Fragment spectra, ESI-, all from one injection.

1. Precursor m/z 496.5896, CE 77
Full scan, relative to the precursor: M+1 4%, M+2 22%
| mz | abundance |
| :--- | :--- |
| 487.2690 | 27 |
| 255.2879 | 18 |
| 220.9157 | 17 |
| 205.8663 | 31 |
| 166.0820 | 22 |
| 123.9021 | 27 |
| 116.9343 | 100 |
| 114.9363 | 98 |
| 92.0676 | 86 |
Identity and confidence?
Likely inorganic or metal-containing ion. Eluted at 30.6 min.

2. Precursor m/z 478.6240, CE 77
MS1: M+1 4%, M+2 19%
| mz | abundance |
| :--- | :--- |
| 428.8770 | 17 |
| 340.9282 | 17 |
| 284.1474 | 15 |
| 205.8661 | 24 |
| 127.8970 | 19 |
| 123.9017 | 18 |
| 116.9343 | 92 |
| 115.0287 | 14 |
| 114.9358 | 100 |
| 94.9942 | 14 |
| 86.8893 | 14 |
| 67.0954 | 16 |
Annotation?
Likely inorganic or metal-containing ion. Eluted at 30.6 min.

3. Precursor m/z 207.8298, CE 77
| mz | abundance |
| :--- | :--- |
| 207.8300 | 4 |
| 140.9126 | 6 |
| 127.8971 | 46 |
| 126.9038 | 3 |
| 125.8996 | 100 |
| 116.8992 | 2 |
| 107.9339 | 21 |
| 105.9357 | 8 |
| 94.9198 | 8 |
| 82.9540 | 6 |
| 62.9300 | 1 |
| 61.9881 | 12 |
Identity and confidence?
Likely inorganic or metal-containing ion. Eluted at 30.6 min.

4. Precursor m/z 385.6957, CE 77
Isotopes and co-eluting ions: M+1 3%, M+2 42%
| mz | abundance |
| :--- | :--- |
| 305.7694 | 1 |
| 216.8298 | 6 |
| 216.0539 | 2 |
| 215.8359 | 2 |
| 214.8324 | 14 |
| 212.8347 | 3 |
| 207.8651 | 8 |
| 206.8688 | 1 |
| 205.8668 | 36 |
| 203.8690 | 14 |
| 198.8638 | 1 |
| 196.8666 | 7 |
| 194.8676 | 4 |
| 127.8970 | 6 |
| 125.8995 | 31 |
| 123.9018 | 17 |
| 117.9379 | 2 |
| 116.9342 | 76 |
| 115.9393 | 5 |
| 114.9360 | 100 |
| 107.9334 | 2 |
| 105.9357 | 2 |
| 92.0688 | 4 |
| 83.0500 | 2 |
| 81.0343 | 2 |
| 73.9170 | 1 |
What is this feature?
Likely inorganic or metal-containing ion. Eluted at 30.7 min.

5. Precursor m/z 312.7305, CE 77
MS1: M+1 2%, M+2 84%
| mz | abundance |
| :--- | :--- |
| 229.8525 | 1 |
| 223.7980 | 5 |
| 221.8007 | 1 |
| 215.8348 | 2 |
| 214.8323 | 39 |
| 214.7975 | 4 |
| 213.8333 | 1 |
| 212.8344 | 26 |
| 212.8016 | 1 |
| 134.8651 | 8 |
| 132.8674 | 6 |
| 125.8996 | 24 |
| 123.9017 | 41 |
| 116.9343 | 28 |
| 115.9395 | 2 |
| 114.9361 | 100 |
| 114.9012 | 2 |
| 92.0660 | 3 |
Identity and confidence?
Likely inorganic or metal-containing ion. Eluted at 30.7 min.

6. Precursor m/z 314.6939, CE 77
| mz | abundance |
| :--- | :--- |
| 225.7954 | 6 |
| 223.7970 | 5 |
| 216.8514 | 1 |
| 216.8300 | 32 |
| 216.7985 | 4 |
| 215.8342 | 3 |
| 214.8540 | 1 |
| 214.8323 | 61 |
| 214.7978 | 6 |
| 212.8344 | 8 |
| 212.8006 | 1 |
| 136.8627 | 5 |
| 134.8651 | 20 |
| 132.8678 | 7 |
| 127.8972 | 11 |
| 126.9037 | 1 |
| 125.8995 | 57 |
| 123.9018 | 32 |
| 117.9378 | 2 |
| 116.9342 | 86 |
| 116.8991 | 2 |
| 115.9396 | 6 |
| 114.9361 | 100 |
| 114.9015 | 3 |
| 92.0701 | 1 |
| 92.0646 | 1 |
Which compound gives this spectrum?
Likely inorganic or metal-containing ion. The spectrum may be mixed. Eluted at 30.7 min.

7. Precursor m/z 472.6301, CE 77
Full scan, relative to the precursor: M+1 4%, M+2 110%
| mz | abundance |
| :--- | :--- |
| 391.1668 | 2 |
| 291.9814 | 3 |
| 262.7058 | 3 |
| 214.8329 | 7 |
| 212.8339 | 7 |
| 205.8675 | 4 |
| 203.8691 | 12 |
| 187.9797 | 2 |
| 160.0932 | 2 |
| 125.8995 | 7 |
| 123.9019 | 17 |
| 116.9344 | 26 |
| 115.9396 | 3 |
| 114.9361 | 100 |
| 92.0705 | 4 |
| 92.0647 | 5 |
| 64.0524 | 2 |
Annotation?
Likely inorganic or metal-containing ion. Eluted at 30.7 min.

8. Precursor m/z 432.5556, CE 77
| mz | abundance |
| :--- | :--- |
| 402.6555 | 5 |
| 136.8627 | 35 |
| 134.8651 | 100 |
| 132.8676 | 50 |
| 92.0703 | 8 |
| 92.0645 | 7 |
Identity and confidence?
Likely inorganic or metal-containing ion. Eluted at 30.7 min.

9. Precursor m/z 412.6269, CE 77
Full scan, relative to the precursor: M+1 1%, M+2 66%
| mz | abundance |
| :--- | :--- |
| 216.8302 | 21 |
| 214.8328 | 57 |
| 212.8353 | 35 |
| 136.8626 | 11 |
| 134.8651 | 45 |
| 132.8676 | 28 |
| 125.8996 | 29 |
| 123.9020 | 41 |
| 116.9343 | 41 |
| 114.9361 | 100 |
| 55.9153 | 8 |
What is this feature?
Likely inorganic or metal-containing ion. Eluted at 30.7 min.

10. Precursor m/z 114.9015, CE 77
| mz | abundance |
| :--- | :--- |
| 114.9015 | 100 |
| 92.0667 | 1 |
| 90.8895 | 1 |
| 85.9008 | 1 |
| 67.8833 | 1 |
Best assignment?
Likely inorganic or metal-containing ion. Eluted at 30.8 min.

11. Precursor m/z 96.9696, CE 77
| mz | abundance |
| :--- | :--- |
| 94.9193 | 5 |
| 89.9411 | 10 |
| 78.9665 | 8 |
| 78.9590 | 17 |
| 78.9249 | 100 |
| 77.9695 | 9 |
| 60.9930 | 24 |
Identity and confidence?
Not annotated. The spectrum may be mixed. Eluted at 30.8 min.

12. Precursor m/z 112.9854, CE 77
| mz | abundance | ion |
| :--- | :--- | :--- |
| 112.9857 | 4 | precursor |
| 96.9028 | 2 |  |
| 92.0698 | 3 |  |
| 92.0649 | 2 |  |
| 68.9956 | 100 | CF3- |
| 68.0298 | 2 |  |
| 62.9354 | 1 |  |
Which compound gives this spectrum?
[M-H]- of C2HF3O2; best candidate, uncertain: Trifluoroacetic acid, O=C(O)C(F)(F)F. Likely class: Carboxylic acids and derivatives. Eluted at 30.8 min.
Structure candidates for C2HF3O2 [M-H]-, most likely first: 53% Trifluoroacetic acid, O=C(O)C(F)(F)F; 7% 2,2-difluoro-2-hydroxyacetyl fluoride, O=C(F)C(O)(F)F; 4% 3,3,4-trifluorodioxetane, FC1OOC1(F)F; 36% something else

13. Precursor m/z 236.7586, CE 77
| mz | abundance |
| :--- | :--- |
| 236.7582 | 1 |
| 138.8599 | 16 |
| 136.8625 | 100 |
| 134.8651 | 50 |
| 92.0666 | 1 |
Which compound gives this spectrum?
Likely inorganic or metal-containing ion. Eluted at 30.8 min.

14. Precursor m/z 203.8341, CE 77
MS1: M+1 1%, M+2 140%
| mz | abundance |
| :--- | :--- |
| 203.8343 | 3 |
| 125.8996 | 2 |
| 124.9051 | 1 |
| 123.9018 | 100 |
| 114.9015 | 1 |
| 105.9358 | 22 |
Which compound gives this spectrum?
Likely inorganic or metal-containing ion. Eluted at 30.8 min.

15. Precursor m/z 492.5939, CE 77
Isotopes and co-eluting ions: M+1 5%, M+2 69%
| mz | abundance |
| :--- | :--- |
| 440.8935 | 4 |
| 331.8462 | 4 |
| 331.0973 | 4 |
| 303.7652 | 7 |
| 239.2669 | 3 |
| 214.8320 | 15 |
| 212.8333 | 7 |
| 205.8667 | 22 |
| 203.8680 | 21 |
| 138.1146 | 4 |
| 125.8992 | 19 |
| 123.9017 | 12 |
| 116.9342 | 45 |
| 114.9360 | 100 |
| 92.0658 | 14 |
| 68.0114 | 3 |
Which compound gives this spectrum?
Likely inorganic or metal-containing ion. Eluted at 30.8 min.

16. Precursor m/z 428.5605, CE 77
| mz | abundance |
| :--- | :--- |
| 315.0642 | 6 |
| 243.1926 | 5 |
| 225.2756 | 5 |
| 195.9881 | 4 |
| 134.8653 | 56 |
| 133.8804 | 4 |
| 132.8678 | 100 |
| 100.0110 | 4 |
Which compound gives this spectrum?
Likely inorganic or metal-containing ion. Eluted at 30.8 min.

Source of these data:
Acquired on: Thermo Q Exactive Orbitrap
Run details: run type: pooled QC; method: MS/MS negative mode; chromatography: HILIC; SeQuant ZIC-pHILIC (150 x 4.2 mm, 5 um); material: Cultured cells
Project: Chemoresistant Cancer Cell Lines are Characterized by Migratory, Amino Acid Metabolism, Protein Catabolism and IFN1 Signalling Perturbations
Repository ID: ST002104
